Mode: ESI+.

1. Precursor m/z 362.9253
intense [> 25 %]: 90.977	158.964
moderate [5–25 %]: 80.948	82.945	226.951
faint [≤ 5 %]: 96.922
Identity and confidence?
Likely inorganic or metal-containing ion. (p = 0.80). It comes off at 4.6 min.

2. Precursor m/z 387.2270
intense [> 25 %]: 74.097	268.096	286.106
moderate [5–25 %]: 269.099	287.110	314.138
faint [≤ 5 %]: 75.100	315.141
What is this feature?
Ion C22H31N2O4+, likely [M+H]+ of C22H30N2O4; structure open. (p = 0.90). It comes off at 4.6 min.
Peak assignments: 314.138 C18H20NO4+ loss of C4H11N; 286.106 C16H16NO4+; 74.097 C4H12N+

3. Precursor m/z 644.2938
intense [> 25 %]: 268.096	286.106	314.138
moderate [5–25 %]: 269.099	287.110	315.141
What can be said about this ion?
[2M+NH4]+ of C18H19NO4; best candidate, uncertain: Coumarin 314, CCOC(=O)c1cc2cc3c4c(c2oc1=O)CCCN4CCC3. Another ion of the same compound would help confirm this. (p = 0.52). It comes off at 4.6 min.
Peak assignments: 314.138 C18H20NO4+; 286.106 C16H16NO4+; 268.096 C16H14NO3+

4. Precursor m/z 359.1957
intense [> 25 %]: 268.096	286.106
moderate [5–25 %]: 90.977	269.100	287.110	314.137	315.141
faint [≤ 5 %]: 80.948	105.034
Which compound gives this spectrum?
Best ion formula, uncertain: C20H27N2O4+. Some main peaks are unassigned, so the spectrum may be mixed. It comes off at 4.7 min.

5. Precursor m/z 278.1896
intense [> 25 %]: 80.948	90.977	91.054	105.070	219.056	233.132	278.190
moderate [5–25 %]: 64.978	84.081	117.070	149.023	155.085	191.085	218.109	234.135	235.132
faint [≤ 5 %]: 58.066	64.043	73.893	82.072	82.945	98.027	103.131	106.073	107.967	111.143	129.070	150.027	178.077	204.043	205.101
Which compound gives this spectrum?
Ion formula C20H24N+; adduct and structure open. It comes off at 4.7 min.

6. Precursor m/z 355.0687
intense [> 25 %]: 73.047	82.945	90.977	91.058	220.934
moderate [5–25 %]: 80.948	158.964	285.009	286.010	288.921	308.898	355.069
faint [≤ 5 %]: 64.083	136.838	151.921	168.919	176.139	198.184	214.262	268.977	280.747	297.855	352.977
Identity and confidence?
Likely inorganic or metal-containing ion. (p = 0.80). It comes off at 4.8 min.

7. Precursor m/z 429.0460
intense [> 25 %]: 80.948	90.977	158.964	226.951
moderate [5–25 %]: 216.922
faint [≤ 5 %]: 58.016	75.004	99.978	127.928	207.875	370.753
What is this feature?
Likely inorganic or metal-containing ion. (p = 0.80). It comes off at 4.8 min.

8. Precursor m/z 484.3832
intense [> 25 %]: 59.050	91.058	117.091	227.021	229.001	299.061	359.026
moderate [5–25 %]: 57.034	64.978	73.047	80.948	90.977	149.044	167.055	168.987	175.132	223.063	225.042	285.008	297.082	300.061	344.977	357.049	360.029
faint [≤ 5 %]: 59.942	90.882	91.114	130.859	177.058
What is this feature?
Small ions: 149.044 C5H9O5+, 117.091 C6H13O2+, 59.050 C3H7O+. Formula: undetermined. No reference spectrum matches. It comes off at 4.9 min.

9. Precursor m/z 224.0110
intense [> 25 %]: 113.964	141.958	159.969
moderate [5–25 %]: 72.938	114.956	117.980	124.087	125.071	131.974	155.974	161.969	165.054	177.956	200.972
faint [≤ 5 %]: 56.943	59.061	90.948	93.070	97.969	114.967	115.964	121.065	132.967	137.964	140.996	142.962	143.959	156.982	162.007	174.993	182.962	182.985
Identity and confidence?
Likely inorganic or metal-containing ion. (p = 0.80). It comes off at 5.1 min.

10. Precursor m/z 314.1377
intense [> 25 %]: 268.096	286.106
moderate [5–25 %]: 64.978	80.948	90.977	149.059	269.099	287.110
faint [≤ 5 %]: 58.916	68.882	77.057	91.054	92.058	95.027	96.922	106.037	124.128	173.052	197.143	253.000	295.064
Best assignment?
[M+H]+ of C18H19NO4, probably Coumarin 314, CCOC(=O)c1cc2cc3c4c(c2oc1=O)CCCN4CCC3. This scan alone may not settle the call. (p = 0.81). It comes off at 5.9 min.
Chance of each structure for C18H19NO4 [M+H]+: Coumarin 314, CCOC(=O)c1cc2cc3c4c(c2oc1=O)CCCN4CCC3, p=81%; not listed, p=19%
Peak assignments: 286.106 C16H16NO4+ loss of C2H4; 268.096 C16H14NO3+ loss of C2H6O; 149.059 C9H9O2+; 91.054 C7H7+ benzyl/tropylium

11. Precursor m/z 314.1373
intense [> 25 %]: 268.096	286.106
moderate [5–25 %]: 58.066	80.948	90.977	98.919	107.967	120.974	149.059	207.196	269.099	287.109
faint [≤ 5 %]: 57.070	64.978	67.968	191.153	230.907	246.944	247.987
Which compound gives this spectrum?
[M+H]+ of C18H19NO4; best candidate, uncertain: Coumarin 314, CCOC(=O)c1cc2cc3c4c(c2oc1=O)CCCN4CCC3. This scan alone may not settle the call. (p = 0.53). It comes off at 6.3 min.
Chance of each structure for C18H19NO4 [M+H]+: Coumarin 314, CCOC(=O)c1cc2cc3c4c(c2oc1=O)CCCN4CCC3, p=53%; not listed, p=47%
Peak assignments: 286.106 C16H16NO4+ loss of C2H4; 268.096 C16H14NO3+ loss of C2H6O; 149.059 C9H9O2+; 58.066 C3H8N+; 57.070 C4H9+

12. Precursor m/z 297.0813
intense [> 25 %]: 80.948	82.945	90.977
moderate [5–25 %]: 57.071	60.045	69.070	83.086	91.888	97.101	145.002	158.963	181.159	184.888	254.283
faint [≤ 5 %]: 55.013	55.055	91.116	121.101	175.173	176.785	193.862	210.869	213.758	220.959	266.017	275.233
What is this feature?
Small ions: 83.086 C6H11+, 69.070 C5H9+, 60.045 C2H6NO+. Formula: undetermined. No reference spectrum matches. It comes off at 6.3 min.

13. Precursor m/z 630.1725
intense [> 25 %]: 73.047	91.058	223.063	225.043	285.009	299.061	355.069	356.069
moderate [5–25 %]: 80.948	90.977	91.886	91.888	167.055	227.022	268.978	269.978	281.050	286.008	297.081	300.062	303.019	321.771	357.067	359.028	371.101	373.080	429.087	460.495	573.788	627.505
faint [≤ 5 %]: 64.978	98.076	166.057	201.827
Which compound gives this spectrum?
Likely siloxane background ion. (p = 0.95). It comes off at 6.6 min.

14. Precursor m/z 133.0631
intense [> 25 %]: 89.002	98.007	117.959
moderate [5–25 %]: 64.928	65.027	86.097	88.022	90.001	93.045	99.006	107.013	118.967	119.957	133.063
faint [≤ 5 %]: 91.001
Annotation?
Small ions: 93.045 C5H5N2+. Formula: undetermined. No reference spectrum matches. It comes off at 7.2 min.

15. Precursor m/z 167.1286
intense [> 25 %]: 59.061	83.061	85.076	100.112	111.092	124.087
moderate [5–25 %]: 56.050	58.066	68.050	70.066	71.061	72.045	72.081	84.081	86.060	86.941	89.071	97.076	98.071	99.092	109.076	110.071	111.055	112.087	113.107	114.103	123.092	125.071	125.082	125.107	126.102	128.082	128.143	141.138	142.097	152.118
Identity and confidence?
Best ion formula, uncertain: C8H15N4+. (p = 0.88). It comes off at 7.5 min.
Peak assignments: 126.102 C6H12N3+ loss of C2H3N; 125.107 C7H13N2+ loss of CH2N2; 125.082 C5H9N4+ loss of C3H6; 124.087 C6H10N3+ loss of C2H5N; 123.092 C7H11N2+ loss of CH4N2; 114.103 C5H12N3+ loss of C3H3N; 113.107 C6H13N2+ loss of C2H2N2; 112.087 C5H10N3+ loss of C3H5N; 111.092 C6H11N2+ loss of C2H4N2; 110.071 C5H8N3+ loss of C3H7N; 109.076 C6H9N2+ loss of C2H6N2; 100.112 C6H14N+ loss of C2HN3; 99.092 C5H11N2+ loss of C3H4N2; 98.071 C4H8N3+ loss of C4H7N; 97.076 C5H9N2+ loss of C3H6N2; 85.076 C4H9N2+ loss of C4H6N2; 84.081 C5H10N+ loss of C3H5N3; 83.061 C4H7N2+ loss of C4H8N2; 72.081 C4H10N+ loss of C4H5N3; 71.061 C3H7N2+ loss of C5H8N2; 70.066 C4H8N+ loss of C4H7N3; 68.050 C4H6N+ loss of C4H9N3; 59.061 C2H7N2+; 58.066 C3H8N+; 56.050 C3H6N+

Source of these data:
Acquired on: Q Exactive
Run details: run type: pooled QC
Study: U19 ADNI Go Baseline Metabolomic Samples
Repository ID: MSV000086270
